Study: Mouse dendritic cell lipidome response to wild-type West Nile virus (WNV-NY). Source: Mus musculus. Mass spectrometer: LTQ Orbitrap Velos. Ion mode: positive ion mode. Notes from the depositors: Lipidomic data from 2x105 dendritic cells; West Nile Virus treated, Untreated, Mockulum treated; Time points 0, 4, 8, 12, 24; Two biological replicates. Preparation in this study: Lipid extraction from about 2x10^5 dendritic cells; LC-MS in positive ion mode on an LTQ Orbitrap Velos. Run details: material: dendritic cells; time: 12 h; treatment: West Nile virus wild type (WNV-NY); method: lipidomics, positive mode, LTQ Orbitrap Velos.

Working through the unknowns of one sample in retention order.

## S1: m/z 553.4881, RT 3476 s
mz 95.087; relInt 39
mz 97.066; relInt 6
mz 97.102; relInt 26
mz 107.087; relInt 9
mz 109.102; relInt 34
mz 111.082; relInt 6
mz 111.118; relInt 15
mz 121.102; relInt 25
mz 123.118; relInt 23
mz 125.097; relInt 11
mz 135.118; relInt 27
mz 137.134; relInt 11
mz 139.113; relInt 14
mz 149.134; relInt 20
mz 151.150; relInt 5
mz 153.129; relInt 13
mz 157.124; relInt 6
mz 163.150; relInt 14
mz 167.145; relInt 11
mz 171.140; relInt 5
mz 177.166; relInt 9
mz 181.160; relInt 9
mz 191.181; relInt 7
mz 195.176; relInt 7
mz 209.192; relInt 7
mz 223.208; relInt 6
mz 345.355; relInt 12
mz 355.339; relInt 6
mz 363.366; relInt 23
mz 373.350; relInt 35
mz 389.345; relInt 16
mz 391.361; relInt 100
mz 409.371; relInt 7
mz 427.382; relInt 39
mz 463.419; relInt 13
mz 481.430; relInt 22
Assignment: Ion formula probably C34H65O5+.
Peaks: m/z 95.087 C7H11+; m/z 97.066 C6H9O+; m/z 97.102 C7H13+; m/z 107.087 C8H11+; m/z 109.102 C8H13+; m/z 111.082 C7H11O+; m/z 111.118 C8H15+; m/z 121.102 C9H13+; m/z 123.118 C9H15+; m/z 125.097 C8H13O+; m/z 135.118 C10H15+; m/z 137.134 C10H17+; m/z 139.113 C9H15O+; m/z 149.134 C11H17+; m/z 151.150 C11H19+; m/z 153.129 C10H17O+; m/z 157.124 C9H17O2+; m/z 163.150 C12H19+; m/z 167.145 C11H19O+; m/z 171.140 C10H19O2+; m/z 177.166 C13H21+; m/z 181.160 C12H21O+; m/z 191.181 C14H23+; m/z 195.176 C13H23O+; m/z 209.192 C14H25O+; m/z 223.208 C15H27O+; m/z 345.355 C25H45+; m/z 363.366 C25H47O+; m/z 391.361 C26H47O2+; m/z 409.371 C26H49O3+; m/z 427.382 C26H51O4+; m/z 463.419 C30H55O3+ (C4H10O2 lost); m/z 481.430 C30H57O4+ (C4H8O lost)

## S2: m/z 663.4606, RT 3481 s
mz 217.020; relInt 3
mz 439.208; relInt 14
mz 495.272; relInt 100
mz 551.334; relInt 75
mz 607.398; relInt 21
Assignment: Likely Tris(2,4-di-tert-butylphenyl)phosphate, CC(C)(C)c1ccc(OP(=O)(Oc2ccc(C(C)(C)C)cc2C(C)(C)C)Oc2ccc(C(C)(C)C)cc2C(C)(C)C)c(C(C)(C)C)c1 (C42H63O4P, [M+H]+).
Peaks: m/z 439.208 C26H32O4P+; m/z 495.272 C30H40O4P+; m/z 551.334 C34H48O4P+; m/z 607.398 C38H56O4P+ (C4H8 lost)
Structure candidates for C42H63O4P [M+H]+, most likely first: Tris(2,4-di-tert-butylphenyl)phosphate, CC(C)(C)c1ccc(OP(=O)(Oc2ccc(C(C)(C)C)cc2C(C)(C)C)Oc2ccc(C(C)(C)C)cc2C(C)(C)C)c(C(C)(C)C)c1: 0.80; tris(3,5-ditert-butylphenyl) phosphate, CC(C)(C)c1cc(OP(=O)(Oc2cc(C(C)(C)C)cc(C(C)(C)C)c2)Oc2cc(C(C)(C)C)cc(C(C)(C)C)c2)cc(C(C)(C)C)c1: 0.04; something else: 0.16

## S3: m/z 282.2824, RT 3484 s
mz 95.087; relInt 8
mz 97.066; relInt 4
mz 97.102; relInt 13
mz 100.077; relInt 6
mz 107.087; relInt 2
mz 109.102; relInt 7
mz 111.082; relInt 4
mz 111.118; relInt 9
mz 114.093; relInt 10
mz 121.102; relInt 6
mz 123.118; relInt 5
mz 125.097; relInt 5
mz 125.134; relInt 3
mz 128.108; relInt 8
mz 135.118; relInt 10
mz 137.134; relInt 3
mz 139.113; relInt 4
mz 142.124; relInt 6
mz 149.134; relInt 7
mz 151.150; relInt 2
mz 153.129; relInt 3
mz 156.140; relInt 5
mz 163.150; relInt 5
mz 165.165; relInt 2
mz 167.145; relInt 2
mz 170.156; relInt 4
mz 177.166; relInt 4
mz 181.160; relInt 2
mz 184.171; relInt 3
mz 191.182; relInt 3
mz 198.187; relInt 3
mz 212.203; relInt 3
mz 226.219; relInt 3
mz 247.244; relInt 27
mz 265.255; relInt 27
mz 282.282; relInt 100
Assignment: A weak lead: FA 18:1 amide, C18H35NO, [M+H]+.
Peaks: m/z 95.087 C7H11+; m/z 97.066 C6H9O+; m/z 97.102 C7H13+; m/z 100.077 C5H10NO+; m/z 107.087 C8H11+; m/z 109.102 C8H13+; m/z 111.082 C7H11O+; m/z 111.118 C8H15+; m/z 114.093 C6H12NO+; m/z 121.102 C9H13+; m/z 123.118 C9H15+; m/z 125.097 C8H13O+; m/z 125.134 C9H17+; m/z 128.108 C7H14NO+; m/z 135.118 C10H15+; m/z 137.134 C10H17+; m/z 139.113 C9H15O+; m/z 142.124 C8H16NO+; m/z 149.134 C11H17+; m/z 151.150 C11H19+; m/z 153.129 C10H17O+; m/z 156.140 C9H18NO+; m/z 165.165 C12H21+; m/z 167.145 C11H19O+; m/z 170.156 C10H20NO+; m/z 181.160 C12H21O+; m/z 184.171 C11H22NO+ (C7H14 lost); m/z 198.187 C12H24NO+ (C6H12 lost); m/z 212.203 C13H26NO+ (C5H10 lost); m/z 226.219 C14H28NO+ (C4H8 lost); m/z 247.244 C18H31+ (H2O + NH3 lost); m/z 265.255 C18H33O+ (NH3 lost); m/z 282.282 precursor

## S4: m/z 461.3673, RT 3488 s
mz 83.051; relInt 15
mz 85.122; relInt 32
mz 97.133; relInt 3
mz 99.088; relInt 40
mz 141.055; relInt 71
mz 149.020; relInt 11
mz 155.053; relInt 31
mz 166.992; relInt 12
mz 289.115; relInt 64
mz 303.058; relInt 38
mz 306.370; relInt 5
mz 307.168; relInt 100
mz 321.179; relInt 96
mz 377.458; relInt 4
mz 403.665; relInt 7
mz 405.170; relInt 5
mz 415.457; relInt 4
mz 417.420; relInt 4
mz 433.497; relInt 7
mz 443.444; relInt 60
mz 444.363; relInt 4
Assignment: Composition C29H49O4+; not identified further. This scan alone may not settle the call. Some main peaks are unassigned, so the spectrum may be mixed.

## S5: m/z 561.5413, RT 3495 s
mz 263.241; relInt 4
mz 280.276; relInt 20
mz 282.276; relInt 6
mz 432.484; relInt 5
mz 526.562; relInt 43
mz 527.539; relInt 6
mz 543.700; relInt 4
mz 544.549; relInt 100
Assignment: Reads as inorganic or metal-containing ion.

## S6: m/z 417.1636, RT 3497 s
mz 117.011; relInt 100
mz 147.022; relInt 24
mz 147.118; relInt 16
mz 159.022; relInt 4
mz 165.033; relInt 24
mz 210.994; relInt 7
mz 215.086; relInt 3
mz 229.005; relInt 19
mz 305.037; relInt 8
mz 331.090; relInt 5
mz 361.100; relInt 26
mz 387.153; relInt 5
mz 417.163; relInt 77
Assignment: [M+H]+ of C19H30O6P2; a weak lead is CC(C)(C)c1ccc(OP2OCC3(COP(O)OC3)CO2)c(C(C)(C)C)c1 or something close to it.
Peaks: m/z 147.022 C5H8O3P+; m/z 147.118 C11H15+; m/z 159.022 C6H8O3P+; m/z 305.037 C11H15O6P2+; m/z 331.090 C14H21O5P2+ (C5H10O lost); m/z 361.100 C15H23O6P2+ (C4H8 lost); m/z 387.153 C18H29O5P2+ (CH2O lost); m/z 417.163 precursor
Structure candidates for C19H30O6P2 [M+H]+, most likely first: CC(C)(C)c1ccc(OP2OCC3(COP(O)OC3)CO2)c(C(C)(C)C)c1: 0.35; CC(C)(C)c1cccc(C(C)(C)C)c1OP1OCC2(COP(O)OC2)CO1 (in silico): 0.03; something else: 0.62

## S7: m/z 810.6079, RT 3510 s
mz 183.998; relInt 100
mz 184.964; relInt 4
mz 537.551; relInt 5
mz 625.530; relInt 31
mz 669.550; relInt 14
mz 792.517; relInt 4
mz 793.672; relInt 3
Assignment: A weak lead: PC 38:4, C46H84NO8P, [M+H]+.
Peaks: m/z 537.551 C39H69+

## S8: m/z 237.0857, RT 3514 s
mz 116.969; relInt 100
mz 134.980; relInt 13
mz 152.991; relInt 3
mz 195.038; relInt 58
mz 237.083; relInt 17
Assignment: Reads as calcium adduct ion (CaC8H21O3S+).

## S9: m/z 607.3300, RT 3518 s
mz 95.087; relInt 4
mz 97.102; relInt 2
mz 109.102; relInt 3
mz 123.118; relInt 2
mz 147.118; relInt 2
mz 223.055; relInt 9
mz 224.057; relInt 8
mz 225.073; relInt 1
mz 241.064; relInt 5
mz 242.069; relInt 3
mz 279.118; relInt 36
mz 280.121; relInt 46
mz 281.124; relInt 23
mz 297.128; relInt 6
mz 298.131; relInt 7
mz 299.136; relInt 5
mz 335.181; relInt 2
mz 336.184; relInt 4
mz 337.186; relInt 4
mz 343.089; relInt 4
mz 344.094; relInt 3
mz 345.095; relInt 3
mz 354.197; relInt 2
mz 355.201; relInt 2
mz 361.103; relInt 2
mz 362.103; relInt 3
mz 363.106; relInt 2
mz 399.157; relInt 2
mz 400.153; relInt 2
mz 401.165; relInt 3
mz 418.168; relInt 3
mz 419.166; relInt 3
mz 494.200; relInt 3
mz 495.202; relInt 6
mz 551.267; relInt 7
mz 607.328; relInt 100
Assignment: Ion formula probably C33H51O6P2+. The selected precursor is its M+2 isotope peak.

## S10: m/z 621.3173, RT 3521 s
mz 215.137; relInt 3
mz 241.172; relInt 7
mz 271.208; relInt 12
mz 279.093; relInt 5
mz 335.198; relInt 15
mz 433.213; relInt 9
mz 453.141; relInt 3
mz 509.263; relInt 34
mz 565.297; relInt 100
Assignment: Composition C33H51O7P2+; not identified further. This scan alone may not settle the call. Some main peaks are unassigned, so the spectrum may be mixed.

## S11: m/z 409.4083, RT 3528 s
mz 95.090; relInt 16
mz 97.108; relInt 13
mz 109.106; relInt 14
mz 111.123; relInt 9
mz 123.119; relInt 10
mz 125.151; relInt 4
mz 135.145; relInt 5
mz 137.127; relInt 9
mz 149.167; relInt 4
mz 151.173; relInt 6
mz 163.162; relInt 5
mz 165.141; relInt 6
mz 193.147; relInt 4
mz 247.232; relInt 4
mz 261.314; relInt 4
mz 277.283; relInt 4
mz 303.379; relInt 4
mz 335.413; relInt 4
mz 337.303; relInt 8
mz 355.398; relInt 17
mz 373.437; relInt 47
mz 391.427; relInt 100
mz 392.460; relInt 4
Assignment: Ion formula probably C27H53O2+. This scan alone may not settle the call.

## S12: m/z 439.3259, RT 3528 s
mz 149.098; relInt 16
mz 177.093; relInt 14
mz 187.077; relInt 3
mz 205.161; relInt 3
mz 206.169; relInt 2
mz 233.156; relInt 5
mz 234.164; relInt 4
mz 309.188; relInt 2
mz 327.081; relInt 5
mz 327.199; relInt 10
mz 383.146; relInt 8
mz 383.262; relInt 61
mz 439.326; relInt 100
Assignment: Ion formula probably C29H43O3+.
Peaks: m/z 149.098 C10H13O+; m/z 177.093 C11H13O2+; m/z 187.077 C12H11O2+; m/z 205.161 C14H21O+; m/z 233.156 C15H21O2+; m/z 327.199 C21H27O3+; m/z 383.262 C25H35O3+ (C4H8 lost); m/z 439.326 precursor
Structure candidates for C29H42O3 [M+H]+, most likely first: bis(3,5-ditert-butyl-4-hydroxyphenyl)methanone, CC(C)(C)c1cc(C(=O)c2cc(C(C)(C)C)c(O)c(C(C)(C)C)c2)cc(C(C)(C)C)c1O: 0.14; (2,4-ditert-butylphenyl) 3,5-ditert-butyl-4-hydroxybenzoate, CC(C)(C)c1ccc(OC(=O)c2cc(C(C)(C)C)c(O)c(C(C)(C)C)c2)c(C(C)(C)C)c1: 0.08; bis(2,6-ditert-butyl-4-hydroxyphenyl)methanone, CC(C)(C)c1cc(O)cc(C(C)(C)C)c1C(=O)c1c(C(C)(C)C)cc(O)cc1C(C)(C)C: 0.04; something else: 0.74

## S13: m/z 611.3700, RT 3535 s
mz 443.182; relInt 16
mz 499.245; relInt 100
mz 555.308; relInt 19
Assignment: Ion formula probably C40H52O3P+.
Peaks: m/z 443.182 C28H28O3P+; m/z 499.245 C32H36O3P+; m/z 555.308 C36H44O3P+ (C4H8 lost)
Structure candidates for C40H51O3P [M+H]+, most likely first: CC(C)(C)c1ccc(OP(Oc2ccc(-c3ccccc3)cc2)Oc2ccc(C(C)(C)C)cc2C(C)(C)C)c(C(C)(C)C)c1 (in silico): 0.10; something else: 0.90

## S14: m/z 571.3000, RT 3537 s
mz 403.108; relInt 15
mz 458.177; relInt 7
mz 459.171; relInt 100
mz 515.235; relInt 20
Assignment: [M+Na]+ of C27H50O7P2; a weak lead is Belfosdil, CCCCOP(=O)(CC(CCOc1ccccc1)CP(=O)(OCCCC)OCCCC)OCCCC or something close to it.
Peaks: m/z 403.108 C15H26NaO7P2+; m/z 459.171 C19H34NaO7P2+; m/z 515.235 C23H42NaO7P2+ (C4H8 lost)
Structure candidates for C27H50O7P2 [M+Na]+, most likely first: Belfosdil, CCCCOP(=O)(CC(CCOc1ccccc1)CP(=O)(OCCCC)OCCCC)OCCCC: 0.31; something else: 0.69

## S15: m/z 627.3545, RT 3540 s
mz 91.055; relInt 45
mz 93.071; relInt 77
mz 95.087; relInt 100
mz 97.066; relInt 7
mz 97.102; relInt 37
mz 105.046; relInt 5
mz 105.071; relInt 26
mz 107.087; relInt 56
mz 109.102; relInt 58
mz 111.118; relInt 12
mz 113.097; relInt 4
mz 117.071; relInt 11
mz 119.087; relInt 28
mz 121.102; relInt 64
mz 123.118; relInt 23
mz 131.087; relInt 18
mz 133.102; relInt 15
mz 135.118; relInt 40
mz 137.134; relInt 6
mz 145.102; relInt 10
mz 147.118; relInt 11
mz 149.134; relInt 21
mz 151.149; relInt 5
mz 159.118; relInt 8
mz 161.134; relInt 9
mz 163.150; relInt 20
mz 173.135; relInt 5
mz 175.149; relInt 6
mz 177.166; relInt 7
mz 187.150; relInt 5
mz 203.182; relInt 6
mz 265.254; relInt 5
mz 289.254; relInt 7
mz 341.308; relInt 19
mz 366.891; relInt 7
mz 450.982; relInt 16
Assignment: Low-mass fragments fit 111.118 C8H15+, 97.102 C7H13+. Ranked ion formulas (unconfirmed): C36H51O9+ 0.10.

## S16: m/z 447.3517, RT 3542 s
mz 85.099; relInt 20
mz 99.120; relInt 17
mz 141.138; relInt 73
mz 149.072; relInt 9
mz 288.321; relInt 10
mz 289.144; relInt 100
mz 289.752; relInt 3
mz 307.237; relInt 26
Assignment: Ion formula probably C26H48NaO4+. Another ion of the same compound would help confirm this. Some main peaks are unassigned, so the spectrum may be mixed.
